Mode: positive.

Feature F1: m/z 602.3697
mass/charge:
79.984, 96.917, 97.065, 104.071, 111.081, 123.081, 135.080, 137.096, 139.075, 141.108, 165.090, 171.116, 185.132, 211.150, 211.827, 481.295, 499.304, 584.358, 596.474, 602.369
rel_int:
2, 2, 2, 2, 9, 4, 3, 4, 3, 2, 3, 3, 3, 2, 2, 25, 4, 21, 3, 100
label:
-, -, C6H9O+, C4H10NO2+, C7H11O+, C8H11O+, C9H11O+, C9H13O+, C8H11O2+, -, C10H13O2+, C13H15+, C14H17+, -, -, C30H41O5+, C30H43O6+, C34H50NO7+, -, precursor
-> Tentative composition C34H52NO8+. This scan alone may not settle the call. Confidence 0.89. RT 3.1 min.

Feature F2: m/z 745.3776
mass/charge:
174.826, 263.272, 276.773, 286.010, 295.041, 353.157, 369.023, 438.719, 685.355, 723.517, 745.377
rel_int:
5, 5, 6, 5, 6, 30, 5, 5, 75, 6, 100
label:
-, -, -, -, -, C16H26NaO7+, -, -, C36H54NaO11+, -, precursor
-> [M+Na]+ of C38H58O13; a weak lead is CC(=O)OC(C)(C)C=CC(=O)C(C)(O)C1C(O)CC2(C)C3CC=C4C(CC(OC5OC(CO)C(O)C(O)C5O)C(O)C4(C)C)C3(C)C(=O)CC12C or something close to it. Confidence 0.51. RT 3.4 min.
Structure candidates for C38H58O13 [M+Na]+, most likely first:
  CC(=O)OC(C)(C)C=CC(=O)C(C)(O)C1C(O)CC2(C)C3CC=C4C(CC(OC5OC(CO)C(O)C(O)C5O)C(O)C4(C)C)C3(C)C(=O)CC12C (0.26)
  CC(=O)OC(C)(C)C=CC(=O)C(C)(O)C1C(O)CC2(C)C3CC=C4C(CC(O)C(OC5OC(CO)C(O)C(O)C5O)C4(C)C)C3(C)C(=O)CC12C (in silico) (0.03)
  not listed (0.71)

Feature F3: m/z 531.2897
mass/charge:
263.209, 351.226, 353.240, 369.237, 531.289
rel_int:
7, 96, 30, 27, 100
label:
C14H28N2NaO+, C17H32N2NaO4+, C17H34N2NaO4+, C17H34N2NaO5+, precursor
-> Ion C23H44N2NaO10+, likely [M+Na]+ of C23H44N2O10; structure open. Confidence 0.77. RT 2.9 min.

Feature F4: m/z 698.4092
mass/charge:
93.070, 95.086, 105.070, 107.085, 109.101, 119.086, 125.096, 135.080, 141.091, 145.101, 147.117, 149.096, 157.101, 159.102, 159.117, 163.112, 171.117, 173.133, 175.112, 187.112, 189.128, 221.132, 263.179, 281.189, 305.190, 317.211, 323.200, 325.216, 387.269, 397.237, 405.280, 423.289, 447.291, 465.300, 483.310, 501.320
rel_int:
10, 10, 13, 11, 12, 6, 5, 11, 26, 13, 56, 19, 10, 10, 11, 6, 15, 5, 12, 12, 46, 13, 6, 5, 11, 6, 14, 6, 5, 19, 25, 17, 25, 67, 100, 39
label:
C7H9+, C7H11+, C8H9+, C8H11+, C8H13+, C9H11+, C8H13O+, C9H11O+, C8H13O2+, C11H13+, C11H15+, C10H13O+, C12H13+, C8H15O3+, C12H15+, C11H15O+, C13H15+, C13H17+, C12H15O+, C13H15O+, C13H17O+, C17H17+, C20H23+, -, C22H25O+, C20H29O3+, C22H27O2+, C22H29O2+, -, -, -, -, -, -, -, C30H45O6+
-> Composition C36H60NO12+; not identified further. Confidence 0.99. RT 3.3 min.

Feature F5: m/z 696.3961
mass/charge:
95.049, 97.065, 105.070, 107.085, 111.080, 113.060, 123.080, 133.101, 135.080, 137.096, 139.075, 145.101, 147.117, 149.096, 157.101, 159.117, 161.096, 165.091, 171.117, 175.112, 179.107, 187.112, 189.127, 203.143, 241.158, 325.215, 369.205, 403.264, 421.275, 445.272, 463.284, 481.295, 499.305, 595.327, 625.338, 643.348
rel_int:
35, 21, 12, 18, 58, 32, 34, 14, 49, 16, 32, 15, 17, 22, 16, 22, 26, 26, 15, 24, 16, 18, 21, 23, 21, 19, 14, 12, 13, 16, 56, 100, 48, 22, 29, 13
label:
C6H7O+, C6H9O+, C8H9+, C8H11+, C7H11O+, C6H9O2+, C8H11O+, C10H13+, C9H11O+, C9H13O+, C8H11O2+, C11H13+, C11H15+, C10H13O+, C12H13+, C12H15+, C11H13O+, C10H13O2+, C13H15+, C12H15O+, C11H15O2+, C13H15O+, C13H17O+, C14H19O+, C17H21O+, -, C23H29O4+, -, -, -, -, -, C30H43O6+, C35H47O8+, C36H49O9+, C36H51O10+
-> Ion C36H58NO12+, likely [M+NH4]+ of C36H54O12; structure open. Confidence 0.99. RT 2.9 min.
Structure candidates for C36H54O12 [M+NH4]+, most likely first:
  arvenin III, CC(C)(O)C=CC(=O)C(C)(O)C1C(O)CC2(C)C3CC=C4C(CC(OC5OC(CO)C(O)C(O)C5O)C(=O)C4(C)C)C3(C)C(=O)CC12C (0.12)
  not listed (0.88)

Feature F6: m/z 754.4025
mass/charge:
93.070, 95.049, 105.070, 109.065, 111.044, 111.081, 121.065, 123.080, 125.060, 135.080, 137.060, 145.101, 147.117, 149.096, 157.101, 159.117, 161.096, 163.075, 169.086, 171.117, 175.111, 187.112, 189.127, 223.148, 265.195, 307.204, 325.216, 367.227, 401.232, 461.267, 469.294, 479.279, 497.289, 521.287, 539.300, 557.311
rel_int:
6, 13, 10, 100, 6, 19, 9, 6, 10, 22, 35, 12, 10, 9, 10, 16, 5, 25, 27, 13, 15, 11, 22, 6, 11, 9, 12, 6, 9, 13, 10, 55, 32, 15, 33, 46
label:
C7H9+, C6H7O+, C8H9+, C7H9O+, C6H7O2+, C7H11O+, C8H9O+, C8H11O+, C7H9O2+, C9H11O+, C8H9O2+, C11H13+, C11H15+, C10H13O+, C12H13+, C12H15+, C11H13O+, C10H11O2+, C9H13O3+, C13H15+, C12H15O+, C13H15O+, C13H17O+, C17H19+, C20H25+, -, C22H29O2+, C24H31O3+, C24H33O5+, -, C29H41O5+, -, C30H41O6+, -, -, C32H45O8+
-> Ion C38H60NO14+, likely [M+NH4]+ of C38H56O14; structure open. Confidence 0.86. RT 3.3 min.

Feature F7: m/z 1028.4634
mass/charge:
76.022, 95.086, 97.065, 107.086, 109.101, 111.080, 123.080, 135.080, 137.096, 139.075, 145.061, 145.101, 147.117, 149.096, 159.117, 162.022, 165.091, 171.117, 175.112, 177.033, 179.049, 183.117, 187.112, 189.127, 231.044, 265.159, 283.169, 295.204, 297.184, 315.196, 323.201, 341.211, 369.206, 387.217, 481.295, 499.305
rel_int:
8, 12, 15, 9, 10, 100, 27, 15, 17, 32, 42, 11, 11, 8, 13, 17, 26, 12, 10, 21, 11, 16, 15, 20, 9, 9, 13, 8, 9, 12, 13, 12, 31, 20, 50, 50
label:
C2H6NS+, C7H11+, C6H9O+, C8H11+, C8H13+, C7H11O+, C8H11O+, C9H11O+, C9H13O+, C8H11O2+, C5H9N2O3+, C11H13+, C11H15+, C10H13O+, C12H15+, C5H8NO3S+, C10H13O2+, C13H15+, C12H15O+, -, -, C14H15+, C13H15O+, C13H17O+, -, -, -, C13H31N2O3S+, -, C20H27O3+, -, -, -, -, -, -
-> Ion C48H74N3O19S+, likely [M+H]+ of C48H73N3O19S; structure open. Confidence 0.73. RT 3.0 min.

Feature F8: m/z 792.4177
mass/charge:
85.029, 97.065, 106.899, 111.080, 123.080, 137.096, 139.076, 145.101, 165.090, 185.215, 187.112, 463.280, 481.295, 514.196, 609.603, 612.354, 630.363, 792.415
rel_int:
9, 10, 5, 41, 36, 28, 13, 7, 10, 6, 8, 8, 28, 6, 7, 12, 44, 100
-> Mass differences fit C6H10O5 to 630.363, C6H12O6 to 612.354. Fragments with one fitting formula: 145.101 C11H13+, 137.096 C9H13O+, 123.080 C8H11O+, 111.080 C7H11O+, 97.065 C6H9O+, 85.029 C4H5O2+. RT 2.9 min.

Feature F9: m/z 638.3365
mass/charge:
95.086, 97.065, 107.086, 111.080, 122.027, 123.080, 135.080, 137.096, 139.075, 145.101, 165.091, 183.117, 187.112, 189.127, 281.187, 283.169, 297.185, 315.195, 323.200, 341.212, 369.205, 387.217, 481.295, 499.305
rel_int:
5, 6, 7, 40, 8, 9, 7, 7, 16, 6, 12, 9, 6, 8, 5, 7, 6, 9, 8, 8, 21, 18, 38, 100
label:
C7H11+, C6H9O+, C8H11+, C7H11O+, C3H8NO2S+, C8H11O+, C9H11O+, C9H13O+, C8H11O2+, C11H13+, C10H13O2+, C14H15+, C13H15O+, C13H17O+, -, C19H23O2+, C20H25O2+, C20H27O3+, C22H27O2+, C22H29O3+, C23H29O4+, C23H31O5+, C30H41O5+, C30H43O6+
-> Tentative composition C33H52NO9S+. Confidence 0.76. RT 3.1 min.

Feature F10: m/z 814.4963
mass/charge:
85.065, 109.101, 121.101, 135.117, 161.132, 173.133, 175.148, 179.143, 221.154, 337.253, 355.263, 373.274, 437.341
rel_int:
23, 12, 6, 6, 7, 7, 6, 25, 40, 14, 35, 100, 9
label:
C5H9O+, C8H13+, C9H13+, C10H15+, C12H17+, C13H17+, C13H19+, C12H19O+, C14H21O2+, C24H33O+, C24H35O2+, C24H37O3+, C30H45O2+
-> Ion C42H72NO14+, likely [M+NH4]+ of C42H68O14; structure open. This scan alone may not settle the call. Confidence 0.82. RT 3.2 min.
Structure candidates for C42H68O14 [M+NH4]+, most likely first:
  CC(C)(O)C=CCC(C)(O)C1CCC2(C)C3CC=C4C(CCC(OC5OC(CO)C(O)C(O)C5OC5OC(CO)C(O)C(O)C5O)C4(C)C)C3(C)C(=O)CC12C (in silico) (0.07)
  CC(C)(O)C=CCC(C)(O)C1CCC2(C)C3CC=C4C(CCC(OC5OC(COC6OC(CO)C(O)C(O)C6O)C(O)C(O)C5O)C4(C)C)C3(C)C(=O)CC12C (in silico) (0.03)
  not listed (0.90)

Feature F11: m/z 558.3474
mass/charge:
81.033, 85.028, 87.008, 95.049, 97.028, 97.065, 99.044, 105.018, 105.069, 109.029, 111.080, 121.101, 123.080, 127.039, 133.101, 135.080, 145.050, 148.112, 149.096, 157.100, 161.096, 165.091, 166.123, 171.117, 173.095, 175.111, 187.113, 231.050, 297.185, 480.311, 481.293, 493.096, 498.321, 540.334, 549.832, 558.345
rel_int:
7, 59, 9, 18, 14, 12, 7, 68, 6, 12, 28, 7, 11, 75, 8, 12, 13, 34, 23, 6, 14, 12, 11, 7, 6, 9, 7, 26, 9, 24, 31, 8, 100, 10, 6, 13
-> Fragments with one fitting formula: 171.117 C13H15+, 166.123 C10H16NO+, 165.091 C10H13O2+, 149.096 C10H13O+, 148.112 C10H14N+, 145.050 C6H9O4+, 133.101 C10H13+, 127.039 C6H7O3+, 123.080 C8H11O+, 121.101 C9H13+, 111.080 C7H11O+, 109.029 C6H5O2+, 105.069 C8H9+, 105.018 C3H5O4+, 99.044 C5H7O2+, 97.065 C6H9O+, 97.028 C5H5O2+, 87.008 C3H3O3+, 85.028 C4H5O2+, 81.033 C5H5O+. RT 3.2 min.

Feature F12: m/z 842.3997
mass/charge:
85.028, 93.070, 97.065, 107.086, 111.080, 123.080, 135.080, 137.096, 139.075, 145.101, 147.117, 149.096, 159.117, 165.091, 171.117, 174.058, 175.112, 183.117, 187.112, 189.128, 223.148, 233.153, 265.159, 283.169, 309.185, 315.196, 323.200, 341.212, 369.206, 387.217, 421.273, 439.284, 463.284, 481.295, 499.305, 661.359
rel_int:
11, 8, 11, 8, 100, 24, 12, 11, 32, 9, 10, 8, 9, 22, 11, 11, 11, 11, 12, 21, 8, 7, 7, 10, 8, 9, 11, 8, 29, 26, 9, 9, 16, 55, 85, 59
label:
C4H5O2+, C7H9+, C6H9O+, C8H11+, C7H11O+, C8H11O+, C9H11O+, C9H13O+, C8H11O2+, C11H13+, C11H15+, C10H13O+, C12H15+, C10H13O2+, C13H15+, C7H12NO2S+, C12H15O+, C14H15+, C13H15O+, C13H17O+, C17H19+, C15H21O2+, C19H21O+, C19H23O2+, C21H25O2+, C20H27O3+, C22H27O2+, C22H29O3+, C23H29O4+, C23H31O5+, C28H37O3+, C28H39O4+, C30H39O4+, C30H41O5+, C30H43O6+, C36H53O11+
-> Tentative composition C41H64NO15S+. Confidence 0.69. RT 3.1 min.

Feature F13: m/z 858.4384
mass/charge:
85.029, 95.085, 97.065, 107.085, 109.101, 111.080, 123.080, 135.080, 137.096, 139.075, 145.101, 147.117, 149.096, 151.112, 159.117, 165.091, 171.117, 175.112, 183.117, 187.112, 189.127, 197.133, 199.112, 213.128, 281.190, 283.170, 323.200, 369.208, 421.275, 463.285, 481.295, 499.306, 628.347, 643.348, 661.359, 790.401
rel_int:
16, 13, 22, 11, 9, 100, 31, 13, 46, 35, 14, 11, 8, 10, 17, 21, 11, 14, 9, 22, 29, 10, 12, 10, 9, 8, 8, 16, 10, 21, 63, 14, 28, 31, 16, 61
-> Fragments with one fitting formula: 171.117 C13H15+, 159.117 C12H15+, 151.112 C10H15O+, 149.096 C10H13O+, 147.117 C11H15+, 145.101 C11H13+, 137.096 C9H13O+, 135.080 C9H11O+, 123.080 C8H11O+, 111.080 C7H11O+, 109.101 C8H13+, 107.085 C8H11+, 97.065 C6H9O+, 95.085 C7H11+, 85.029 C4H5O2+. RT 3.2 min.

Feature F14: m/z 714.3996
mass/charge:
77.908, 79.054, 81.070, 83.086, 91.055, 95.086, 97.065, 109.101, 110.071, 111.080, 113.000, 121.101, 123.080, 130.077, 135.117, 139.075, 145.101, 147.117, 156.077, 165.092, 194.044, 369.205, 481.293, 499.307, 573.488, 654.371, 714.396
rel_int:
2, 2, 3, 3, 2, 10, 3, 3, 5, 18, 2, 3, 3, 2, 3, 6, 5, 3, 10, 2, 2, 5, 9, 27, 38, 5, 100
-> Fragments with one fitting formula: 165.092 C10H13O2+, 156.077 C6H10N3O2+, 147.117 C11H15+, 145.101 C11H13+, 135.117 C10H15+, 121.101 C9H13+, 111.080 C7H11O+, 110.071 C5H8N3+, 109.101 C8H13+, 97.065 C6H9O+, 95.086 C7H11+, 91.055 C7H7+, 83.086 C6H11+, 81.070 C6H9+, 79.054 C6H7+. RT 3.0 min.

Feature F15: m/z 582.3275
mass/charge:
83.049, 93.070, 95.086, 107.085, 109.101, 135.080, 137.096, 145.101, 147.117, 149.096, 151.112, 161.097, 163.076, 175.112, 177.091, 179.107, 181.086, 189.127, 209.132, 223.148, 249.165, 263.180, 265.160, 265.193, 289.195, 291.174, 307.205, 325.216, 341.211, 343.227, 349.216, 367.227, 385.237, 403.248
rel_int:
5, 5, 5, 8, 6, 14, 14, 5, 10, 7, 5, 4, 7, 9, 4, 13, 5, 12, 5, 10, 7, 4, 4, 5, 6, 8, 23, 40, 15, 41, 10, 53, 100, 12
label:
C5H7O+, C7H9+, C7H11+, C8H11+, C8H13+, C9H11O+, C9H13O+, C11H13+, C11H15+, C10H13O+, C10H15O+, C11H13O+, C10H11O2+, C12H15O+, C11H13O2+, C11H15O2+, C10H13O3+, C13H17O+, C16H17+, C17H19+, -, C20H23+, -, -, C22H25+, C21H23O+, C22H27O+, C22H29O2+, C22H29O3+, C22H31O3+, -, -, C24H33O4+, C24H35O5+
-> [M+NH4]+ of C30H44O10; a weak lead is CC(=O)C1C(O)CC2(C)C3CC=C4C(CC(OC5OC(CO)C(O)C(O)C5O)C(=O)C4(C)C)C3(C)C(=O)CC12C or something close to it. Confidence 0.51. RT 3.0 min.
Structure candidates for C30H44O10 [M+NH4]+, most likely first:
  CC(=O)C1C(O)CC2(C)C3CC=C4C(CC(OC5OC(CO)C(O)C(O)C5O)C(=O)C4(C)C)C3(C)C(=O)CC12C (0.39)
  not listed (0.61)

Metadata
Source: Cucumis melo and Bacillus subtilis
MS platform: Q Exactive
Preparation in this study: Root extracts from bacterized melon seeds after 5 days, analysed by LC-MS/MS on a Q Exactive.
Material: seed root
Setting: root position: mitad
Time: 5 days
Strain: FZB42
Project: Bacterized roots 3
MassIVE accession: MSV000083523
